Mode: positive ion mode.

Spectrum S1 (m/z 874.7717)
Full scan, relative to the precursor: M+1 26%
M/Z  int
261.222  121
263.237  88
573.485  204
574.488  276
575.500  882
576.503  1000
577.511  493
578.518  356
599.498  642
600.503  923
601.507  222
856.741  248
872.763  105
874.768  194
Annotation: Composition C55H102NO6+; not identified further. What was isolated is the M+2 isotope of that ion. Retention time: 8.2 min. Energy setting: 20.

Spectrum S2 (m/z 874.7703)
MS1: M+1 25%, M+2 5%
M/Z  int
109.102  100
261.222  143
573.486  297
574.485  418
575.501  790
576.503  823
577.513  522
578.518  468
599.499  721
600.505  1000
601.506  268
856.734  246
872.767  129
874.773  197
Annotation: Ion formula probably C55H102NO6+. What was isolated is the M+2 isotope of that ion. Retention time: 8.3 min. Energy setting: 20.

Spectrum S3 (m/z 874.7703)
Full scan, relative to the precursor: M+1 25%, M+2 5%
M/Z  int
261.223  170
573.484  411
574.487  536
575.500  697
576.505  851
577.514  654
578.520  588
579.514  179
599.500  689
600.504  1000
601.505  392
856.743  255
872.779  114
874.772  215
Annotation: Ion formula probably C55H102NO6+. What was isolated is the M+2 isotope of that ion. Retention time: 8.3 min. Energy setting: 20.

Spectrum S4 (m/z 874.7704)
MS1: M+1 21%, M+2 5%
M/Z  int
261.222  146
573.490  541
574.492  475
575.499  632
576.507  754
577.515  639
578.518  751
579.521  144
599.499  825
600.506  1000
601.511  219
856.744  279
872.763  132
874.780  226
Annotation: Ion formula probably C55H102NO6+. What was isolated is the M+2 isotope of that ion. Retention time: 8.3 min. Energy setting: 20.

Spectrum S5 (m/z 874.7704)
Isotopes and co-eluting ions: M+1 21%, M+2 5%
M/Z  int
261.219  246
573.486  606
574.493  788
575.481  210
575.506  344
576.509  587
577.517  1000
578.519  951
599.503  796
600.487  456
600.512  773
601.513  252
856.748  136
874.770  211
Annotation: Composition C55H102NO6+; not identified further. What was isolated is the M+2 isotope of that ion. Retention time: 8.3 min. Energy setting: 20.

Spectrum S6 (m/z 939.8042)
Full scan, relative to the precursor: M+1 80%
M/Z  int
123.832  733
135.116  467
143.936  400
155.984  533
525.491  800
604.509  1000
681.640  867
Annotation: Ion formula probably C59H107N2O6+. This ion alone may not settle the call. Retention time: 8.3 min. Energy setting: 20.
Peak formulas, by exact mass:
  m/z 135.116 C10H15+
  m/z 525.491 C33H65O4+
  m/z 681.640 C43H85O5+

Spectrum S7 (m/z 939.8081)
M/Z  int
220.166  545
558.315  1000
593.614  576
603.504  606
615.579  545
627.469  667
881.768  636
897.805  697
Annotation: Ion formula probably C59H107N2O6+. This ion alone may not settle the call. Retention time: 8.4 min. Energy setting: 20.
Peak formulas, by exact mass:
  m/z 897.805 C57H105N2O5+ (loss of C2H2O)

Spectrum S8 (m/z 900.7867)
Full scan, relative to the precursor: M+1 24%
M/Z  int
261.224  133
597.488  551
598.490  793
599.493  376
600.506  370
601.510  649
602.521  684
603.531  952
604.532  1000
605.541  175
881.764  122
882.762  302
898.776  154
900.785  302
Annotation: Composition C57H104NO6+; not identified further. What was isolated is the M+2 isotope of that ion. Retention time: 8.4 min. Energy setting: 20.

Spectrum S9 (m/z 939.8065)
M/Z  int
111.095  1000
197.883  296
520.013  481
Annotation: Composition C59H107N2O6+; not identified further. This ion alone may not settle the call. Some main peaks are unassigned, so the spectrum may be mixed. Retention time: 8.4 min. Energy setting: 20.

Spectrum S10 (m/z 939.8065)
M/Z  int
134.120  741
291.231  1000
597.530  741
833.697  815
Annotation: Ion formula probably C59H107N2O6+. This ion alone may not settle the call. Retention time: 8.4 min. Energy setting: 20.
Peak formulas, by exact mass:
  m/z 291.231 C19H31O2+

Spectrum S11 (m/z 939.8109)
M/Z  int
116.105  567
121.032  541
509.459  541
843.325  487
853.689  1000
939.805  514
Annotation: Composition C59H107N2O6+; not identified further. This ion alone may not settle the call. Retention time: 8.4 min. Energy setting: 20.

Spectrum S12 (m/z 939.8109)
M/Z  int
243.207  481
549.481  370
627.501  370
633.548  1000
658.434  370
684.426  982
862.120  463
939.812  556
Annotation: Ion formula probably C59H107N2O6+. This ion alone may not settle the call. Retention time: 8.4 min. Energy setting: 20.
Peak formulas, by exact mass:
  m/z 243.207 C13H27N2O2+
  m/z 627.501 C40H67O5+
  m/z 633.548 C40H73O5+
  m/z 939.812 C59H107N2O6+ (precursor)

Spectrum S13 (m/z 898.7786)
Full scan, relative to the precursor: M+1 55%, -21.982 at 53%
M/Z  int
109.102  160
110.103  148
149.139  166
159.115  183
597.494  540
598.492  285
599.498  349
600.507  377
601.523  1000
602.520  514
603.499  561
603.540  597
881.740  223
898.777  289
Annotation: Ion formula probably C57H104NO6+. Retention time: 8.5 min. Energy setting: 20.
Peak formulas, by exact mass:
  m/z 109.102 C8H13+
  m/z 597.494 C39H65O4+
  m/z 599.498 C39H67O4+
  m/z 601.523 C39H69O4+
  m/z 602.520 C38H68NO4+
  m/z 603.499 C38H67O5+
  m/z 603.540 C39H71O4+
  m/z 898.777 C57H104NO6+ (precursor)

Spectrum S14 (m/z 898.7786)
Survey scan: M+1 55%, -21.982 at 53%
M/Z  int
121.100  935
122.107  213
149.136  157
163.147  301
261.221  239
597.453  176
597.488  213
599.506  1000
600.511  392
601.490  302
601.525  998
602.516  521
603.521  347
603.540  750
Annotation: Ion formula probably C57H104NO6+. Likely class: Glycerolipids. Retention time: 8.5 min. Energy setting: 20.
Peak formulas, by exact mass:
  m/z 121.100 C9H13+
  m/z 163.147 C12H19+
  m/z 261.221 C18H29O+
  m/z 597.488 C39H65O4+
  m/z 599.506 C39H67O4+
  m/z 601.525 C39H69O4+
  m/z 602.516 C38H68NO4+
  m/z 603.540 C39H71O4+

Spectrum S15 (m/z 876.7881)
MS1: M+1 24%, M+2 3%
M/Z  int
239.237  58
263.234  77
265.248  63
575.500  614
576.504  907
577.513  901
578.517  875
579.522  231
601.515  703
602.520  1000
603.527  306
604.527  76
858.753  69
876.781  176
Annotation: Composition C55H104NO6+; not identified further. What was isolated is the M+2 isotope of that ion. Retention time: 8.5 min. Energy setting: 20.

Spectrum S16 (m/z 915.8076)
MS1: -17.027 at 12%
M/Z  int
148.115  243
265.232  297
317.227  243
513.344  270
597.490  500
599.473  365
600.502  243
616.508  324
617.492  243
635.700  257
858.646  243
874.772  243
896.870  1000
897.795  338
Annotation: Ion formula probably C57H107N2O6+. This ion alone may not settle the call. Retention time: 8.5 min. Energy setting: 20.

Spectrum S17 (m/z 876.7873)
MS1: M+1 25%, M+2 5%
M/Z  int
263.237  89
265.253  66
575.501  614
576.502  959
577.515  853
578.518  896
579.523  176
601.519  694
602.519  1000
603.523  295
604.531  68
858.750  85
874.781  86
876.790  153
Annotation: Composition C55H104NO6+; not identified further. What was isolated is the M+2 isotope of that ion. Retention time: 8.6 min. Energy setting: 20.

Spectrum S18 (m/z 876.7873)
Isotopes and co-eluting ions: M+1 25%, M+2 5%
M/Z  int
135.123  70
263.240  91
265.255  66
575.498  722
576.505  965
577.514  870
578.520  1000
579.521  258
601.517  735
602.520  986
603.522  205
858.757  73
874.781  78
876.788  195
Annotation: Composition C55H104NO6+; not identified further. What was isolated is the M+2 isotope of that ion. Retention time: 8.6 min. Energy setting: 20.

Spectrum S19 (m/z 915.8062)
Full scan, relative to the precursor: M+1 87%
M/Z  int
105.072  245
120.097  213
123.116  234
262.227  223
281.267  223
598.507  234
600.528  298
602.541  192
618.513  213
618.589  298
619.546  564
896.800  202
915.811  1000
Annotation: Ion formula probably C57H107N2O6+. This ion alone may not settle the call. Retention time: 8.6 min. Energy setting: 20.
Peak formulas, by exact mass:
  m/z 123.116 C9H15+
  m/z 598.507 C35H68NO6+
  m/z 602.541 C35H72NO6+
  m/z 618.513 C38H68NO5+
  m/z 618.589 C40H76NO3+
  m/z 619.546 C38H71N2O4+
  m/z 915.811 C57H107N2O6+ (precursor)

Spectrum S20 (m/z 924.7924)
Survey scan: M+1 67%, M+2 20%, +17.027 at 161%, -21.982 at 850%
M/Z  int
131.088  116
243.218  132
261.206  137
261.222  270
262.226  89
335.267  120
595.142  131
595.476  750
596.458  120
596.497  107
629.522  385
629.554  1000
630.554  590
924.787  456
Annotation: Ion formula probably C59H106NO6+. Retention time: 8.6 min. Energy setting: 20.
Peak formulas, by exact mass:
  m/z 261.206 C14H29O4+
  m/z 261.222 C18H29O+
  m/z 595.476 C39H63O4+
  m/z 596.497 C39H66NO3+
  m/z 629.554 C41H73O4+

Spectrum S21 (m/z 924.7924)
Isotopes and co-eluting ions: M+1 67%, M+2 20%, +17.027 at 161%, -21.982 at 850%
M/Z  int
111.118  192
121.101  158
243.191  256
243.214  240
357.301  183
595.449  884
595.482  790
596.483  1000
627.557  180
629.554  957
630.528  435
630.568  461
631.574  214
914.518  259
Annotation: Ion formula probably C59H106NO6+. Retention time: 8.6 min. Energy setting: 20.
Peak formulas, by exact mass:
  m/z 111.118 C8H15+
  m/z 121.101 C9H13+
  m/z 357.301 C21H41O4+
  m/z 596.483 C35H66NO6+
  m/z 627.557 C38H75O6+
  m/z 629.554 C41H73O4+
  m/z 630.568 C37H76NO6+

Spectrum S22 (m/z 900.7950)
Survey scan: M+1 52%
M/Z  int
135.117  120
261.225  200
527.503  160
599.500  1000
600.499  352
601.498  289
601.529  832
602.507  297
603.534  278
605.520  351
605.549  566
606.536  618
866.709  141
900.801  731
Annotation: Ion formula probably C57H106NO6+. Likely class: Glycerolipids. Retention time: 8.8 min. Energy setting: 20.
Peak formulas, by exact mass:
  m/z 135.117 C10H15+
  m/z 527.503 C33H67O4+
  m/z 599.500 C39H67O4+
  m/z 600.499 C38H66NO4+
  m/z 603.534 C39H71O4+
  m/z 605.520 C38H69O5+
  m/z 605.549 C39H73O4+
  m/z 900.801 C57H106NO6+ (precursor)

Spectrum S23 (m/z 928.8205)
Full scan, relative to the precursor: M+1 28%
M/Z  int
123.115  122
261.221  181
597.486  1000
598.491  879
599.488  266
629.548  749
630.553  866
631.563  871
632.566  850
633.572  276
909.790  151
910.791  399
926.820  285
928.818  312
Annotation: Composition C59H108NO6+; not identified further. What was isolated is the M+2 isotope of that ion. Retention time: 8.8 min. Energy setting: 20.

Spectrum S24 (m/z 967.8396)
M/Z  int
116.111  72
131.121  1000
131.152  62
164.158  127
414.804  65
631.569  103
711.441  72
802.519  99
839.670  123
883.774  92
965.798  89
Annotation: Ion formula probably C61H111N2O6+. This ion alone may not settle the call. Some main peaks are unassigned, so the spectrum may be mixed. Retention time: 8.8 min. Energy setting: 20.

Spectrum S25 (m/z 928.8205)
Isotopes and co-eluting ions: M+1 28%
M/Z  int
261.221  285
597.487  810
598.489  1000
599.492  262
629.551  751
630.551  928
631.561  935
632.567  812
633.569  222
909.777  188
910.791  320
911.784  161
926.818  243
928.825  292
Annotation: Ion formula probably C59H108NO6+. What was isolated is the M+2 isotope of that ion. Retention time: 8.8 min. Energy setting: 20.

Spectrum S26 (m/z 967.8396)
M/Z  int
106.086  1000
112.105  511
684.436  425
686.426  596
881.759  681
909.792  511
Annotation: Ion formula probably C61H111N2O6+. This ion alone may not settle the call. Retention time: 8.8 min. Energy setting: 20.
Peak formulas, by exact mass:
  m/z 106.086 C4H12NO2+
  m/z 881.759 C57H101O6+ (loss of C4H10N2)

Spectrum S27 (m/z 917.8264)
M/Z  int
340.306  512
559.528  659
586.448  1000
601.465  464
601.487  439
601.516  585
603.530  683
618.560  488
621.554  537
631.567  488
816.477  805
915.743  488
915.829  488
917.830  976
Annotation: Composition C57H109N2O6+; not identified further. This ion alone may not settle the call. Retention time: 8.9 min. Energy setting: 20.
Peak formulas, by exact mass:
  m/z 559.528 C34H71O5+
  m/z 621.554 C38H73N2O4+
  m/z 917.830 C57H109N2O6+ (precursor)

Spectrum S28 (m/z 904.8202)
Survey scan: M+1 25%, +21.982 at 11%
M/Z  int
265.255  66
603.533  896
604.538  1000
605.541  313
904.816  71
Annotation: Ion formula probably C57H108NO6+. Retention time: 8.9 min. Energy setting: 20.

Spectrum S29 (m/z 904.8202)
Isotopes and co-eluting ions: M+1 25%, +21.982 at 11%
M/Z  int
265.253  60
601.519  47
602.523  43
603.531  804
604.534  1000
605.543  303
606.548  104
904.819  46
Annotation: Ion formula probably C57H108NO6+. What was isolated is the M+2 isotope of that ion. Retention time: 9.0 min. Energy setting: 20.

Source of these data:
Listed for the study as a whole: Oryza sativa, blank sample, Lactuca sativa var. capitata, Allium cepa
MS platform: Waters Xevo G2 Q-Tof
Run details: tissue: fruit; organism: Fragaria x ananassa
Dataset: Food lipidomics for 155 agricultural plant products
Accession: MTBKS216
